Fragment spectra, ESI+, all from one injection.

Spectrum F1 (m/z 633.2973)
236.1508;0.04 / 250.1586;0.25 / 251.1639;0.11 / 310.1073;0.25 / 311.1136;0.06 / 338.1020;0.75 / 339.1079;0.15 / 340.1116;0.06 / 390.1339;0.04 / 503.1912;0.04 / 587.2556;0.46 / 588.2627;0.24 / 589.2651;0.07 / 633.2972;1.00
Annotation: Mass differences fit C2H6O to 587.2556. Ranked ion formulas (unconfirmed): C31H45N4O8S+ (score 0.09, explains 93%). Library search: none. tR 668 s.

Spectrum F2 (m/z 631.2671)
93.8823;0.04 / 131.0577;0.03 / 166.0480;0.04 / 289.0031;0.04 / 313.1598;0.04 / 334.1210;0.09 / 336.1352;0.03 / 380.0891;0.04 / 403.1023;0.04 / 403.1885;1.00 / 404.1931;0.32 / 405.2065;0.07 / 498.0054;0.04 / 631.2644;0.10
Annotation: Ranked ion formulas (unconfirmed): C35H39N2O9+ (score 0.19, explains 82%); C27H43N4O11S+ (score 0.08, explains 85%). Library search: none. tR 535 s.

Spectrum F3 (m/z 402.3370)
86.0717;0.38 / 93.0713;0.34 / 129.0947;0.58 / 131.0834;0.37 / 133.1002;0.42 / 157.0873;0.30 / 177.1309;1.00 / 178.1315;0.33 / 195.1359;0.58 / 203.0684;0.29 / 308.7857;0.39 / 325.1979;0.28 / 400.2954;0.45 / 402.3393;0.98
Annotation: Small ions: 86.0717 C3H8N3+. No formula scored well. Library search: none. tR 525 s.

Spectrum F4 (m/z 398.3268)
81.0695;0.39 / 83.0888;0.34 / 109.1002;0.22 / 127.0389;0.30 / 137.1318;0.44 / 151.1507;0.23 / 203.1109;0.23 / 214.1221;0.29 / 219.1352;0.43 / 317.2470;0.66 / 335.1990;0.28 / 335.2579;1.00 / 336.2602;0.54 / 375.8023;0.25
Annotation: Best ion formula, uncertain: C23H44NO4+. A better scan would help confirm this. Much of the strong signal is not assigned to this ion. tR 608 s.

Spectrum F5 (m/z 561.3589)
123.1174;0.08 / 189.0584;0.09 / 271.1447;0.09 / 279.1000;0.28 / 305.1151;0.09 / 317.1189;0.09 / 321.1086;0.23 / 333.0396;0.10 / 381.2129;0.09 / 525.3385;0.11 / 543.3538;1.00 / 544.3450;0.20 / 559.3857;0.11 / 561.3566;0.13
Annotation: Mass differences fit 2 H2O to 525.3385. Small ions: 123.1174 C9H15+. No formula scored well. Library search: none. tR 708 s.

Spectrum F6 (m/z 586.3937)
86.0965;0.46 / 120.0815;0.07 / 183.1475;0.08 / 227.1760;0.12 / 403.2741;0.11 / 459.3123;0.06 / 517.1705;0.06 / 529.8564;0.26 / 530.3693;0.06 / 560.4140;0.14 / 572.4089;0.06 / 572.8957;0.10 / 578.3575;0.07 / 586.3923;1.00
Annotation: Small ions: 120.0815 C8H10N+, 86.0965 C5H12N+. No formula scored well. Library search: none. tR 595 s.

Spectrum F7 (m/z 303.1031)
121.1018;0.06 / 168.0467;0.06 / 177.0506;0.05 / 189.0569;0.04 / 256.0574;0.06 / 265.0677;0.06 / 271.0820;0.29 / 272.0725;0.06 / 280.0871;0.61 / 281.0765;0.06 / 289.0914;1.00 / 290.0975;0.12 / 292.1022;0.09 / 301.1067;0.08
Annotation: Likely metal adduct ion. Estimated probability 0.60. tR 506 s.

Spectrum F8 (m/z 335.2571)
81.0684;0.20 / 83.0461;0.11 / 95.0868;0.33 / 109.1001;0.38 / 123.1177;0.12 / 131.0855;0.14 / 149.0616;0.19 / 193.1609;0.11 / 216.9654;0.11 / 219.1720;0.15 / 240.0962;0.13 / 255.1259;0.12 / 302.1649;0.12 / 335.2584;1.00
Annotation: Small ions: 131.0855 C10H11+. No formula scored well. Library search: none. tR 523 s.

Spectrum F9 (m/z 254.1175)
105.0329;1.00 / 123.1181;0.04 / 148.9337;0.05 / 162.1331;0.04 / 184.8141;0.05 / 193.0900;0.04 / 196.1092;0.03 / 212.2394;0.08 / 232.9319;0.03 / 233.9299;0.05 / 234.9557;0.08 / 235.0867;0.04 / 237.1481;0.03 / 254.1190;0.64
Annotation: Best ion formula, uncertain: C16H16NO2+. A better scan would help confirm this. Estimated probability 0.75. tR 510 s.

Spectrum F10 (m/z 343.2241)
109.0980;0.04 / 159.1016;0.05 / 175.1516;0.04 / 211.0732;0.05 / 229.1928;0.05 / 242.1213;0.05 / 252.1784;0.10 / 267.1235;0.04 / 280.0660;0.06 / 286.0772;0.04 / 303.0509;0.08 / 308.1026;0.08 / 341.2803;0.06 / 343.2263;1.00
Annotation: Small ions: 159.1016 C8H15O3+. No formula scored well. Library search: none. tR 566 s.

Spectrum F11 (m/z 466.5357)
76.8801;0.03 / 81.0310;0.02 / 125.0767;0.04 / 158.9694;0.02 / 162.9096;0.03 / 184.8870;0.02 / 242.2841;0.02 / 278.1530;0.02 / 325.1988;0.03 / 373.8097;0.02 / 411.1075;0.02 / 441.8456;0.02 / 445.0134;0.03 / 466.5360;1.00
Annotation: Best ion formula, uncertain: C32H68N+. tR 755 s.

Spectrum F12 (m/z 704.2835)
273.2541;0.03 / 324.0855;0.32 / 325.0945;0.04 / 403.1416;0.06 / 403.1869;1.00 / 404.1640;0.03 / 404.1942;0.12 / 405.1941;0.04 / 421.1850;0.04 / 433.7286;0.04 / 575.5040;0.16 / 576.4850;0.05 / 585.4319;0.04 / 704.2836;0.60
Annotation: Ranked ion formulas (unconfirmed): C37H42N3O11+ (score 0.11, explains 62%). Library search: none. tR 645 s.

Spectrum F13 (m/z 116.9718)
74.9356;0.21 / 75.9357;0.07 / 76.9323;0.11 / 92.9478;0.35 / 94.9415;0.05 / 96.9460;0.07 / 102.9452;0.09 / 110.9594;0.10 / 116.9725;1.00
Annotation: Likely inorganic or metal-containing ion. Estimated probability 0.80. tR 758 s.

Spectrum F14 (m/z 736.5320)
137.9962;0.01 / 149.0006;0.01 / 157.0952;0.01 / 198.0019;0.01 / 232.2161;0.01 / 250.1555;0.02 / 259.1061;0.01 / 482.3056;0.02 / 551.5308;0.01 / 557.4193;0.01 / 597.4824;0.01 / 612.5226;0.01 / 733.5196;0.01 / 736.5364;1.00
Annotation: Best ion formula, uncertain: C40H75NNaO9+. Another ion of the same compound would help confirm this. tR 701 s.

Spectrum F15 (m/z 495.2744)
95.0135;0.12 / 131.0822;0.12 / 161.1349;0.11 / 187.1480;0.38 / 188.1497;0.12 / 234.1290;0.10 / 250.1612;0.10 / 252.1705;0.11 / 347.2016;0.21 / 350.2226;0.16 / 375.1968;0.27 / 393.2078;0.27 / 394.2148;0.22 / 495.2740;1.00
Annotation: Small ions: 131.0822 C5H11N2O2+, 95.0135 C5H3O2+. No formula scored well. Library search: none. tR 607 s.

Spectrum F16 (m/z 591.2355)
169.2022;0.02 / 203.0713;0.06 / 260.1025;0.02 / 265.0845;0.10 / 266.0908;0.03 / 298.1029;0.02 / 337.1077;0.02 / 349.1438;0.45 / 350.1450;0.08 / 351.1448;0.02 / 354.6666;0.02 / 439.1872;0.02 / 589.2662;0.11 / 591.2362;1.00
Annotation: Best ion formula, uncertain: C35H36NaO7+. Estimated probability 0.68. tR 585 s.

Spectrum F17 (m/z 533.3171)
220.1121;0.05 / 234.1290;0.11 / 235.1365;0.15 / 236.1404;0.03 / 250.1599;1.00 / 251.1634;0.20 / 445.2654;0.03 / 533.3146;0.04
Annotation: Ranked ion formulas (unconfirmed): C28H45N4O4S+ (score 0.11, explains 94%). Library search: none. tR 590 s.

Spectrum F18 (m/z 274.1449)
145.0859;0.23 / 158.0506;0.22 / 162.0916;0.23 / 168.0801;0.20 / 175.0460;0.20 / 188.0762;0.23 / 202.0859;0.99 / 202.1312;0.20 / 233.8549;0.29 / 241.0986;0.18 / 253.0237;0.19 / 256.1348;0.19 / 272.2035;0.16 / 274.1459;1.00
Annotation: Mass differences fit H2O to 256.1348. Assigned ions: 202.0859 C12H12NO2+, 168.0801 C12H10N+, 162.0916 C10H12NO+, 145.0859 C7H13O3+. The ion is C16H20NO3+. tR 770 s.

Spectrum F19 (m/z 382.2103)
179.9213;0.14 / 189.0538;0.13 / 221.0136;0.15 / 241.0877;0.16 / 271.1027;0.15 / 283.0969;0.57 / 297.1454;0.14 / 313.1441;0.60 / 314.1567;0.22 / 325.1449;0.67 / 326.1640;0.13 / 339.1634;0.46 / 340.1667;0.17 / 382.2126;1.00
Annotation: The ion is C24H29O4+. The selected precursor is its M+1 isotope peak. tR 611 s.

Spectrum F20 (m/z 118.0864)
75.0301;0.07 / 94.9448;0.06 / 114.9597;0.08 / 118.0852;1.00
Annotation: Best ion formula, uncertain: C5H12NO2+. tR 813 s.

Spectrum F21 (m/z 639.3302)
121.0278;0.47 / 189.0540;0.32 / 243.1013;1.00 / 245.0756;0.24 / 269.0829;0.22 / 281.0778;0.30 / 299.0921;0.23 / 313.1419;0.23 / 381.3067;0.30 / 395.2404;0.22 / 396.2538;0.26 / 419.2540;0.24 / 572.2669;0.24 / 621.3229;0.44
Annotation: No formula scored well. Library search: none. tR 614 s.

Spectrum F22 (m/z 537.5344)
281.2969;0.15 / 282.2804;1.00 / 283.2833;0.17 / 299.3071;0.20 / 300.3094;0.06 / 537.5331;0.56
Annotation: Peaks explained: 299.3071 C18H39N2O+, 282.2804 C18H36NO+. [M+H]+ of C34H68N2O2; a weak lead is N-[2-(hexadecanoylamino)ethyl]hexadecanamide, CCCCCCCCCCCCCCCC(=O)NCCNC(=O)CCCCCCCCCCCCCCC or something close to it. Estimated probability 0.68. tR 854 s.
Chance of each structure for C34H68N2O2 [M+H]+: N-[2-(hexadecanoylamino)ethyl]hexadecanamide, CCCCCCCCCCCCCCCC(=O)NCCNC(=O)CCCCCCCCCCCCCCC: 0.68; something else: 0.32

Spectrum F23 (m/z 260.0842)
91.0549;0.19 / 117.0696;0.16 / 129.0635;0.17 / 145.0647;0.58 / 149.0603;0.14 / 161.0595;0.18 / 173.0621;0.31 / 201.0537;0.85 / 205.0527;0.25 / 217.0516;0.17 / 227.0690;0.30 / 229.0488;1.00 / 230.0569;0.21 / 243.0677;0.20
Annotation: Small ions: 117.0696 C9H9+, 91.0549 C7H7+. No formula scored well. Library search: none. tR 900 s.

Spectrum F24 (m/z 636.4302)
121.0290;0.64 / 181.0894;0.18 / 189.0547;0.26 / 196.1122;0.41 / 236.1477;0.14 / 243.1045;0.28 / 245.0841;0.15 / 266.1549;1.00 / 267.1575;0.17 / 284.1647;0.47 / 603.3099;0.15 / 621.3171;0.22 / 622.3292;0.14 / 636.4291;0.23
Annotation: No formula scored well. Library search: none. tR 612 s.

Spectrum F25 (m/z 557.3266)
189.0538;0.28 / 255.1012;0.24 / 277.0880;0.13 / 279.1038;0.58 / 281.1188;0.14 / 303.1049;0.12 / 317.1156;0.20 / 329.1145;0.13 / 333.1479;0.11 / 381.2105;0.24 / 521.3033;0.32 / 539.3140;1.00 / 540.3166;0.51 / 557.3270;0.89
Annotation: Mass differences fit H2O to 539.3140, 2 H2O to 521.3033. No formula scored well. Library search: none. tR 647 s.

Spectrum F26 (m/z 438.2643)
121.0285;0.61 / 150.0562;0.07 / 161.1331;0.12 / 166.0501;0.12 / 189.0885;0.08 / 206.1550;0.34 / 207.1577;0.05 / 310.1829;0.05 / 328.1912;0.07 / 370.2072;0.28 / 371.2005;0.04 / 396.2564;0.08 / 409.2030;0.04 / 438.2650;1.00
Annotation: Best ion formula, uncertain: C27H36NO4+. Estimated probability 0.70. tR 508 s.

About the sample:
Organism or sample type: Citrus sinensis
Instrument: maXis 4G
Preparation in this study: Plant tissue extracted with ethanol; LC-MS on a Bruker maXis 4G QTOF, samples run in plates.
Run details: strain: Parson Brown; health: Sick; hlb disease rating: 4; material: Roots; genotype: rootstock: Sour Orange
Study: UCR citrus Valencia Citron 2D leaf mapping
